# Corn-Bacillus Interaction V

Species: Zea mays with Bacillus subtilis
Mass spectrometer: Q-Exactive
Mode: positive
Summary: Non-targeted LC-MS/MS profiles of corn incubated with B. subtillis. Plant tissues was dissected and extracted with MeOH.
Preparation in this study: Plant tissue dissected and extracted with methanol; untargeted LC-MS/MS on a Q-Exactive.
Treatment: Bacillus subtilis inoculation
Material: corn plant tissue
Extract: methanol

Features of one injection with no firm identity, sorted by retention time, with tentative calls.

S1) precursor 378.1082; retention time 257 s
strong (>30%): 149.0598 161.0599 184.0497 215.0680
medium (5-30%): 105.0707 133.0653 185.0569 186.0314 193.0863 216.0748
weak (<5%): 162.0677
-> Candidate ion formulas, none certain: C11H26NO9P2+ 0.58. Assuming C11H26NO9P2+: main product ions: 215.0680 C6H16O6P+, 193.0863 C11H13O3+, 186.0314 C7H9NO3P+, 185.0569 C5H14O5P+, 161.0599 C10H9O2+, 149.0598 C9H9O2+, 133.0653 C9H9O+, 105.0707 C8H9+.

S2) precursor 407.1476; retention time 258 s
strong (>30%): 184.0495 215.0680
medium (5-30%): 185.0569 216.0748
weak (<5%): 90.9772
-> No confident match or formula.

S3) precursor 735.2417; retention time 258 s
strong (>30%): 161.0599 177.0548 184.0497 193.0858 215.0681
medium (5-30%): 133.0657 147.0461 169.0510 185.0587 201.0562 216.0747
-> Tentative composition C40H40NaO12+. Confidence 0.89.
Peaks:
- 215.0681 C11H12NaO3+
- 193.0858 C11H13O3+
- 184.0497 C10H9NaO2+•
- 177.0548 C10H9O3+
- 161.0599 C10H9O2+
- 133.0657 C9H9O+
Structure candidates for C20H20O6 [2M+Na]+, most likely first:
- Sinapyl p-coumarate, COc1cc(C=CCOC(=O)C=Cc2ccc(O)cc2)cc(OC)c1O (0.30)
- other (0.70)

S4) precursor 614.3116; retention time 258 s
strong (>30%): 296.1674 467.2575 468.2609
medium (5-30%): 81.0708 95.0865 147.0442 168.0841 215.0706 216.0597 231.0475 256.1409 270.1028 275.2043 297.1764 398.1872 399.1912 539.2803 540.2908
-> Ion C29H48N3O9S+, likely [M+H]+ of C29H47N3O9S; structure open. Likely class: Carboxylic acids and derivatives. This ion alone may not settle the call. Confidence 0.77.
Peaks:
- 540.2908 C26H42N3O9+ (loss of C3H6S)
- 539.2803 C27H43N2O7S+ (loss of C2H5NO2)
- 467.2575 C24H39N2O5S+
- 398.1872 C19H30N2O5S+•
- 296.1674 C16H26NO2S+
- 275.2043 C15H31O2S+
- 270.1028 C18H12N3+
- 231.0475 C13H11O2S+
- 216.0597 C11H10N3S+
- 168.0841 C9H14NS+
- 147.0442 C9H7O2+
- 95.0865 C7H11+
- 81.0708 C6H9+

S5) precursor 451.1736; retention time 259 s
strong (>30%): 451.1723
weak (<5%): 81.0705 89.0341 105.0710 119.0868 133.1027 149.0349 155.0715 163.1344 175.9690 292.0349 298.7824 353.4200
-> Tentative composition C24H28NaO7+. A better scan would help confirm this.

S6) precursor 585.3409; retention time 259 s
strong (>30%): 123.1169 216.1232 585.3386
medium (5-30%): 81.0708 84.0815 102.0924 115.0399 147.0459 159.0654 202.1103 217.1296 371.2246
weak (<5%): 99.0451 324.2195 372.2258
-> Tentative composition C29H49N2O10+. Confidence 0.58.
Peaks:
- 585.3386 precursor
- 216.1232 C10H18NO4+
- 202.1103 C12H14N2O+•
- 159.0654 C7H11O4+
- 123.1169 C9H15+
- 115.0399 C5H7O3+
- 84.0815 C5H10N+
- 81.0708 C6H9+

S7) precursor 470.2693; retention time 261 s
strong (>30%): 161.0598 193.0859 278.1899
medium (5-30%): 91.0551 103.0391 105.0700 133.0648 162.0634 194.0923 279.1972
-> Candidate ion formulas, none certain: C23H40N3O5S+ 0.09. Small ions: 105.0700 C8H9+, 103.0391 C4H7O3+.

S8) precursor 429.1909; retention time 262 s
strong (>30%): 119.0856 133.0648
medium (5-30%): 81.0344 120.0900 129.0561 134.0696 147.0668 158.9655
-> Tentative composition C24H29O7+. Confidence 0.74.
Peaks:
- 133.0648 C9H9O+
- 119.0856 C9H11+
- 81.0344 C5H5O+

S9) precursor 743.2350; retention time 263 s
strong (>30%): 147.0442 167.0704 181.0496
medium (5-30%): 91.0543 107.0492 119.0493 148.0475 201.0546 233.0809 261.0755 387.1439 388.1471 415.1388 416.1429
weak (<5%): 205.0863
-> Small ions: 107.0492 C7H7O+, 91.0543 C7H7+.

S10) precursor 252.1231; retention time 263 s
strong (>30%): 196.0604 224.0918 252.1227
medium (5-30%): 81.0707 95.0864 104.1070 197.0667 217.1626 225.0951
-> Likely CCOC(=O)c1cc(C(=O)OCC)c(C)nc1C (C13H17NO4, [M+H]+). Confidence 0.73.
Peaks:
- 252.1227 precursor
- 224.0918 C11H14NO4+ (loss of C2H4)
- 196.0604 C9H10NO4+ (loss of C4H8)
- 104.1070 C5H14NO+
- 95.0864 C7H11+
- 81.0707 C6H9+
Structure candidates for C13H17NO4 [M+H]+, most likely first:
- CCOC(=O)c1cc(C(=O)OCC)c(C)nc1C (0.73)
- other (0.27)

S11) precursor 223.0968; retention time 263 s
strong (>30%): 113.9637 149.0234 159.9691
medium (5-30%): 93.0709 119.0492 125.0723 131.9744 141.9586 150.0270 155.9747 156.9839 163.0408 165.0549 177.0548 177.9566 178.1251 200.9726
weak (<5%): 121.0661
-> Diethyl phthalate, CCOC(=O)c1ccccc1C(=O)OCC; C12H14O4, [M+H]+. No standard was run. Much of the strong signal is not assigned to this ion.

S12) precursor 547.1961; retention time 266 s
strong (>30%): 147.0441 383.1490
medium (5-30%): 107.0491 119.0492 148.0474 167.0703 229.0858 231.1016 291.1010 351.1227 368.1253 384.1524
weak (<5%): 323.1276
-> Ion C31H31O9+, likely [M+H]+ of C31H30O9; structure open. Confidence 0.75.
Peaks:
- 383.1490 C22H23O6+
- 351.1227 C21H19O5+
- 323.1276 C20H19O4+
- 291.1010 C19H15O3+
- 231.1016 C14H15O3+
- 229.0858 C14H13O3+
- 167.0703 C9H11O3+
- 147.0441 C9H7O2+
- 119.0492 C8H7O+
- 107.0491 C7H7O+

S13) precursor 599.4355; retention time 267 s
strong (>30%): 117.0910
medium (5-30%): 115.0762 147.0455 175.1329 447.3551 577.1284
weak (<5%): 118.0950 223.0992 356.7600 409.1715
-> [M+H]+ of C30H62O11; probably PPG (10), CC(O)COC(C)COC(C)COC(C)COC(C)COC(C)COC(C)COC(C)COC(C)COC(C)CO or a near isomer. Likely class: Organooxygen compounds. A better scan would help confirm this. Confidence 0.89.
Peaks:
- 175.1329 C9H19O3+
- 117.0910 C6H13O2+
- 115.0762 C6H11O2+
Structure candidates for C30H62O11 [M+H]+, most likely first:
- PPG (10), CC(O)COC(C)COC(C)COC(C)COC(C)COC(C)COC(C)COC(C)COC(C)COC(C)CO (0.46)
- CC(O)COC(C)COC(C)COC(C)COC(C)COCC(C)OCC(C)OCC(C)OCC(C)OCC(C)O (0.08)
- other (0.46)

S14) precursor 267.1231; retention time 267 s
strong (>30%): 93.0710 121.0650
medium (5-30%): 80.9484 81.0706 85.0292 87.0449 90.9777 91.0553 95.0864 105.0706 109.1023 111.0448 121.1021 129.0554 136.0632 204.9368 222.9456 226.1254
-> Composition C14H19O5+; not identified further. A better scan would help confirm this. Confidence 0.95.
Peaks:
- 129.0554 C6H9O3+
- 121.1021 C9H13+
- 121.0650 C8H9O+
- 111.0448 C6H7O2+
- 105.0706 C8H9+
- 95.0864 C7H11+
- 87.0449 C4H7O2+
- 85.0292 C4H5O2+
- 81.0706 C6H9+

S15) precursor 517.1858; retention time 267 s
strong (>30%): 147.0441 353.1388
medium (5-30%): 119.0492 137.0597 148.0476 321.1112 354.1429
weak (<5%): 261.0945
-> Tentative composition C30H29O8+. Confidence 0.83.
Peaks:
- 353.1388 C21H21O5+
- 321.1112 C20H17O4+
- 147.0441 C9H7O2+
- 137.0597 C8H9O2+
- 119.0492 C8H7O+

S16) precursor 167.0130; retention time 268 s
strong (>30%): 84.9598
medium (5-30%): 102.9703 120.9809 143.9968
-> Likely inorganic or metal-containing ion. Confidence 0.80.

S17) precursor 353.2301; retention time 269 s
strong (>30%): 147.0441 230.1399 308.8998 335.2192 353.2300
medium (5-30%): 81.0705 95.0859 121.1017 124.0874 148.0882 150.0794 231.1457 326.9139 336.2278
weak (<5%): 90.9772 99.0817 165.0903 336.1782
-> Tentative composition C18H34NaO5+.

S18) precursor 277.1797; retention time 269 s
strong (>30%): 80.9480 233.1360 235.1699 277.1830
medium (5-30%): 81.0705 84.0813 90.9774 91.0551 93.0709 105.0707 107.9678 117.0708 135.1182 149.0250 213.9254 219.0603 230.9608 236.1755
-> Mass differences fit C2H2O to 235.1699. Small ions: 84.0813 C5H10N+, 81.0705 C6H9+.

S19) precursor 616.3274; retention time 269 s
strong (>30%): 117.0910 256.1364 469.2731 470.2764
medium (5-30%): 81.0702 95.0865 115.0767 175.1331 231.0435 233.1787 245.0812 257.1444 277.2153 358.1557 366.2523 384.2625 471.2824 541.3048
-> Small ions: 117.0910 C6H13O2+, 81.0702 C6H9+.

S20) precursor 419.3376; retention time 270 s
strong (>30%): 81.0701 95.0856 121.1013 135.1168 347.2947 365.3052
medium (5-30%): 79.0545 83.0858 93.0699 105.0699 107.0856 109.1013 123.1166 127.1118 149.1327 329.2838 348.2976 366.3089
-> Candidate ion formulas, none certain: C23H47O6+ 0.49. Mass differences fit 3 H2O to 365.3052. Small ions: 149.1327 C11H17+, 135.1168 C10H15+, 127.1118 C8H15O+, 123.1166 C9H15+, 121.1013 C9H13+, 109.1013 C8H13+, 107.0856 C8H11+, 105.0699 C8H9+, 95.0856 C7H11+, 93.0699 C7H9+, 83.0858 C6H11+, 81.0701 C6H9+, 79.0545 C6H7+.

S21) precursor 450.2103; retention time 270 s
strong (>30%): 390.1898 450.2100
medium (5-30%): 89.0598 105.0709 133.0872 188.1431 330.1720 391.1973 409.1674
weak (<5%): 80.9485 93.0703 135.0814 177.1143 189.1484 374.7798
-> Mass differences fit C2H4O2 to 390.1898. Small ions: 93.0703 C7H9+, 89.0598 C4H9O2+. Commonly read as 89.0598 (polyethylene glycol unit), though other structures fit.

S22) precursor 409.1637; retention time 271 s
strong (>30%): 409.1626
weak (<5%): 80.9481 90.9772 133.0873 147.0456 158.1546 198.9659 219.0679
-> Tentative composition C22H26NaO6+. A better scan would help confirm this.

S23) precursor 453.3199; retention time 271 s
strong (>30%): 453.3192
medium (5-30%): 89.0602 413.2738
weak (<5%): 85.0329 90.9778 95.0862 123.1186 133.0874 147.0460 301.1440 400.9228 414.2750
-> Tentative composition C29H42NO3+. The selected precursor is its M+1 isotope peak.

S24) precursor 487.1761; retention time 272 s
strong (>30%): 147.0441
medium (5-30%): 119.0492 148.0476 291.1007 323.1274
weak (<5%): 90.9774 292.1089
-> Ion C29H27O7+, likely [M+H]+ of C29H26O7; structure open. Confidence 0.74.
Peaks:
- 323.1274 C20H19O4+
- 291.1007 C19H15O3+
- 147.0441 C9H7O2+
- 119.0492 C8H7O+

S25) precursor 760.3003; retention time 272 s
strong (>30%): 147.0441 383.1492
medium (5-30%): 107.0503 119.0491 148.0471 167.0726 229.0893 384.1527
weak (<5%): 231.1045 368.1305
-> Ion C41H46NO13+, likely [M+NH4]+ of C41H42O13; structure open. Confidence 0.71.
Peaks:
- 383.1492 C22H23O6+
- 147.0441 C9H7O2+
- 119.0491 C8H7O+
